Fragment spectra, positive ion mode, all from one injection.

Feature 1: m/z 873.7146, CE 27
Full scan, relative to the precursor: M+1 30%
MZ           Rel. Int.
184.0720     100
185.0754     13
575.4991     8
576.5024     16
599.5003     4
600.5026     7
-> Lipid PC 42:1 (C50H98NO8P, [M+H]+); chains and positions are not fixed. The selected precursor is its M+1 isotope peak. Retention time: 16.9 min.

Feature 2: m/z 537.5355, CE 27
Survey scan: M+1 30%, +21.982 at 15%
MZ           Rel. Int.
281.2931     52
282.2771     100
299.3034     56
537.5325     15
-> Likely N-[2-(hexadecanoylamino)ethyl]hexadecanamide, CCCCCCCCCCCCCCCC(=O)NCCNC(=O)CCCCCCCCCCCCCCC or a close isomer (C34H68N2O2, [M+H]+). Class: Fatty Acyls. Retention time: 16.9 min.
Candidates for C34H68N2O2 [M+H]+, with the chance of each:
N-[2-(hexadecanoylamino)ethyl]hexadecanamide, CCCCCCCCCCCCCCCC(=O)NCCNC(=O)CCCCCCCCCCCCCCC: 0.72
2-hexyl-N-[2-(2-hexyldecanoylamino)ethyl]decanamide, CCCCCCCCC(CCCCCC)C(=O)NCCNC(=O)C(CCCCCC)CCCCCCCC: 0.04
none of these: 0.24

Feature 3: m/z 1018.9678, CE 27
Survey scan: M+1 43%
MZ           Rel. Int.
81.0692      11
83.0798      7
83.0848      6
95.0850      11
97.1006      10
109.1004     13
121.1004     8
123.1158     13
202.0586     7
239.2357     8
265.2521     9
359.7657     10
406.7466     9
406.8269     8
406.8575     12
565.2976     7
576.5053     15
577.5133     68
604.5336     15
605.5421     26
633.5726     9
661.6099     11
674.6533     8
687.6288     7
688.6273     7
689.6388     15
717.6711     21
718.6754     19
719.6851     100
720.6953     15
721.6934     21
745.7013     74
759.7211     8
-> Best ion formula, uncertain: C65H126NO6+. Class: Glycerolipids. The selected precursor is its M+2 isotope peak. Retention time: 16.9 min.

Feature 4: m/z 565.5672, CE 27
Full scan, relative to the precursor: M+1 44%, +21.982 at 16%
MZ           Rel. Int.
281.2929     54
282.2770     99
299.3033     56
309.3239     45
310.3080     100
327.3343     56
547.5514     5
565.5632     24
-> [M+H]+ of C36H72N2O2; a weak lead is N-[2-(hexadecanoylamino)ethyl]octadecanamide, CCCCCCCCCCCCCCCCCC(=O)NCCNC(=O)CCCCCCCCCCCCCCC or something close to it. Class: Fatty Acyls. Retention time: 16.9 min.
Candidates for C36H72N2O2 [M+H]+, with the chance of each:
N-[2-(hexadecanoylamino)ethyl]octadecanamide, CCCCCCCCCCCCCCCCCC(=O)NCCNC(=O)CCCCCCCCCCCCCCC: 0.64
none of these: 0.36

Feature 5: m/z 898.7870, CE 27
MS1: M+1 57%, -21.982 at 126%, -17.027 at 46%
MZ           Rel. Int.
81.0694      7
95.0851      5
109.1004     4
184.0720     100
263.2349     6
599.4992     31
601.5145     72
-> Fragments with one fitting formula: 95.0851 C7H11+, 81.0694 C6H9+. Retention time: 16.9 min.

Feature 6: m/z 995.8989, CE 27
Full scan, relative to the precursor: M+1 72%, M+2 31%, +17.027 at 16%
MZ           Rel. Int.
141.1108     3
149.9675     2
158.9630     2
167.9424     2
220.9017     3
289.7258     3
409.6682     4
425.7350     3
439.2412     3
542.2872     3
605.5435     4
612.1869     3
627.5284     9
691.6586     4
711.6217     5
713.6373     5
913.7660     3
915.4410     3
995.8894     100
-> Best ion formula, uncertain: C65H119O6+. Retention time: 16.9 min.

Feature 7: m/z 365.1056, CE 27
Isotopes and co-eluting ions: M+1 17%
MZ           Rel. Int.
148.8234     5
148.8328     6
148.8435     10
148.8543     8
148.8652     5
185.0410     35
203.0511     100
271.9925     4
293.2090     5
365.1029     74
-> Mass differences fit C6H10O5 to 203.0511, C6H12O6 to 185.0410. Best ion formula, uncertain: C12H22NaO11+. Retention time: 16.9 min.

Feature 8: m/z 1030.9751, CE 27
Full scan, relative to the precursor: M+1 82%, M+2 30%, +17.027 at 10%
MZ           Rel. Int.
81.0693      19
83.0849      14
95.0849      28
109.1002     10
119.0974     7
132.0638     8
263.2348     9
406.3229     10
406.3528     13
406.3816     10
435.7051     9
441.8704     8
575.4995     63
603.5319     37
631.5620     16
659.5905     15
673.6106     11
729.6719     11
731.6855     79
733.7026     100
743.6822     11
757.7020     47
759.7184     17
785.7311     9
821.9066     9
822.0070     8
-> C66H128NO6+; most likely C66H124O6 as [M+NH4]+. No structure assigned. Retention time: 16.9 min.

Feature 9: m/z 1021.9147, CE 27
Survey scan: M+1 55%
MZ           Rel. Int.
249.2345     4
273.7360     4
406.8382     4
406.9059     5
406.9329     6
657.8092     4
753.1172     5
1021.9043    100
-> Best ion formula, uncertain: C67H121O6+. This scan alone may not settle the call. Retention time: 16.9 min.

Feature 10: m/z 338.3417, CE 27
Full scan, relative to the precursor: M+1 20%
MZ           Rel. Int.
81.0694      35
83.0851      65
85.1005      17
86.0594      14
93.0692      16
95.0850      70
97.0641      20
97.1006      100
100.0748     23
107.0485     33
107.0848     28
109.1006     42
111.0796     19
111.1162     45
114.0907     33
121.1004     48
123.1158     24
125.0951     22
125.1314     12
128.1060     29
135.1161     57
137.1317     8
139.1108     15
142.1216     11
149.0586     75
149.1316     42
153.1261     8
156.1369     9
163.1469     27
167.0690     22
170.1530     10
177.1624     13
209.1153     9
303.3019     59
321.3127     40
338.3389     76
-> Mass differences fit NH3 to 321.3127, H2O + NH3 to 303.3019. Peaks explained: 303.3019 C22H39+, 135.1161 C10H15+, 121.1004 C9H13+, 97.1006 C7H13+, 95.0850 C7H11+, 83.0851 C6H11+. Tentatively the lipid FA 22:1 amide (C22H43NO, [M+H]+). Retention time: 16.9 min.

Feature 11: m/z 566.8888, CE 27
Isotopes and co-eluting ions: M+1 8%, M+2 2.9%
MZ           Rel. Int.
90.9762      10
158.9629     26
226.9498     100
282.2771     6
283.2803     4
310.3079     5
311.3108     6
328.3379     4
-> Reads as salt cluster ion (C8O8F12Na5+). Retention time: 16.9 min.

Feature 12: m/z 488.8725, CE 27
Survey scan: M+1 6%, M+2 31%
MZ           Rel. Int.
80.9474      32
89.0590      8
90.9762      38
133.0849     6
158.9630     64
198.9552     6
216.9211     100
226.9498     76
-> Reads as inorganic or metal-containing ion. Retention time: 16.9 min.

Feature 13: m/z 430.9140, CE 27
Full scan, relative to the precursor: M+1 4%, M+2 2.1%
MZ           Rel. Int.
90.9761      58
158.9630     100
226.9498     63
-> Reads as inorganic or metal-containing ion. Retention time: 16.9 min.

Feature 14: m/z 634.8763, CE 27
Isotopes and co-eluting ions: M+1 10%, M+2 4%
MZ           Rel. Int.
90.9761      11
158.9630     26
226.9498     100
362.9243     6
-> Reads as inorganic or metal-containing ion. Retention time: 16.9 min.

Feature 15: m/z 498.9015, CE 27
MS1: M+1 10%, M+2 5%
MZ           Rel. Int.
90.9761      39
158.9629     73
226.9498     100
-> Reads as salt cluster ion (C7H3O10F6Na6+). Retention time: 16.9 min.

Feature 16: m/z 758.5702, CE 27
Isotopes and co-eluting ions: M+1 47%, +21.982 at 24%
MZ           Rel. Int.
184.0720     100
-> Likely the lipid PC 34:2 (C42H80NO8P, [M+H]+). Retention time: 16.9 min.

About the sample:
Organism: Helicoverpa armigera
Mass spectrometer: Thermo Fusion Tribrid Orbitrap
This injection: medium: artificial diet; method: positive mode; material: whole larvae; time: early response (0.5-6 h); treatment: artificial diet with rCanPI-7 protease inhibitor; chromatography: Reversed phase; ACQUITY UPLC HSS T3 (100 x 2.1mm,1.8um)
Data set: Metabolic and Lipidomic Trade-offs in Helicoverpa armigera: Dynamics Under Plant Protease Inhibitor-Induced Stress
